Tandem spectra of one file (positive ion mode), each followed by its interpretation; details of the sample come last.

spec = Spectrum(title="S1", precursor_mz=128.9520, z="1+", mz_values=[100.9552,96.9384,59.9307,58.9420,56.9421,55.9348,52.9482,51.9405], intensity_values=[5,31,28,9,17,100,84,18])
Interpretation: Reads as inorganic or metal-containing ion.

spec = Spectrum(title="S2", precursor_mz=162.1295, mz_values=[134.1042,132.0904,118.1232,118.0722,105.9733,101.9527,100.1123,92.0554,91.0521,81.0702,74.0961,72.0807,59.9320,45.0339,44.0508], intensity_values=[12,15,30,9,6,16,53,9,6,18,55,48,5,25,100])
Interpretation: By mass alone: 100.1123 C6H14N+, 81.0702 C6H9+, 74.0961 C4H12N+, 72.0807 C4H10N+.

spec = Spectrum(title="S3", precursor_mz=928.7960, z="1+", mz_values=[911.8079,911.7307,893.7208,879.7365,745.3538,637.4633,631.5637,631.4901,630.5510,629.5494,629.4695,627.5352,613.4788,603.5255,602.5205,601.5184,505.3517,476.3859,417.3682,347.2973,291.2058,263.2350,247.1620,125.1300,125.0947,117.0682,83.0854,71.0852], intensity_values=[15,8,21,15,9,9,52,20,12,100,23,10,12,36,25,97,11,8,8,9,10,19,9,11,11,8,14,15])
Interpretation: Tentative composition C58H106NO7+.
Fragment ions: m/z 71.0852 C5H11+ | m/z 83.0854 C6H11+ | m/z 505.3517 C30H49O6+ | m/z 601.5184 C39H69O4+ | m/z 627.5352 C41H71O4+ | m/z 629.5494 C41H73O4+ | m/z 631.5637 C41H75O4+

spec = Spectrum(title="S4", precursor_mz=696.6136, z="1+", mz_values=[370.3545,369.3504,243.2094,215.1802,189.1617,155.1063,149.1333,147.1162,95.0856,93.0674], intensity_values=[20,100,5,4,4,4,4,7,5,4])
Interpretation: Tentative composition C42H82NO6+.
Fragment ions: m/z 95.0856 C7H11+ | m/z 147.1162 C11H15+ | m/z 155.1063 C9H15O2+ | m/z 243.2094 C18H27+ | m/z 369.3504 C27H45+

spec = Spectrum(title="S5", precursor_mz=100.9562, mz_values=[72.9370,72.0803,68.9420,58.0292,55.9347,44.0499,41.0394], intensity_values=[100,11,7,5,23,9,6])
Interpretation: Reads as inorganic or metal-containing ion.

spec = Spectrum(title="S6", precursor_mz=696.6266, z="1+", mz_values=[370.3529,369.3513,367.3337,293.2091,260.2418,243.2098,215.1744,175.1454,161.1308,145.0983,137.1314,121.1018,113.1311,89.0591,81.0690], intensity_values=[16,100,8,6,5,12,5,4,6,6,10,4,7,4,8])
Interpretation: Tentative composition C46H82NO3+. A better scan would help confirm this.
Fragment ions: m/z 81.0690 C6H9+ | m/z 121.1018 C9H13+ | m/z 137.1314 C10H17+ | m/z 243.2098 C18H27+ | m/z 369.3513 C27H45+

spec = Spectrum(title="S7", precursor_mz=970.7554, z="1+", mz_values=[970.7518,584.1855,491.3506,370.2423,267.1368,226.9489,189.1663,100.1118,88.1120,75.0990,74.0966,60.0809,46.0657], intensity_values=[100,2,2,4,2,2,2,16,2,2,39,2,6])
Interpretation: By mass alone: 100.1118 C6H14N+, 88.1120 C5H14N+, 74.0966 C4H12N+.

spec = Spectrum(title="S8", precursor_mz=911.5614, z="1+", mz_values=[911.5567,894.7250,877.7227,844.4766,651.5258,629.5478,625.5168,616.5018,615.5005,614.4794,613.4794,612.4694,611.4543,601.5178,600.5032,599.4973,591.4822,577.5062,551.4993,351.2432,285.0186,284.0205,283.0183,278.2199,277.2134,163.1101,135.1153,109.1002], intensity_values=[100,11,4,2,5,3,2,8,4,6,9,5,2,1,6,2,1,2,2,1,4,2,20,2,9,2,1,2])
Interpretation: C47H85NaO13P+; most likely C47H85O13P as [M+Na]+. No structure assigned.
Fragment ions: m/z 109.1002 C8H13+ | m/z 277.2134 C16H30NaO2+ | m/z 283.0183 C6H13NaO9P+ | m/z 551.4993 C33H68NaO4+ | m/z 591.4822 C33H67O8+ | m/z 601.5178 C39H69O4+ | m/z 611.4543 C37H65NaO3P+ | m/z 614.4794 C37H68NaO3P+• | m/z 911.5567 C47H85NaO13P+ precursor

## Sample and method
Sample origin: Homo sapiens
Instrument: 6545 Q-TOF LC/MS
Data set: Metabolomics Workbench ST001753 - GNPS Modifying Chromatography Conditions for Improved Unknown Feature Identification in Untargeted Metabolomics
Tags: GNPS
Repository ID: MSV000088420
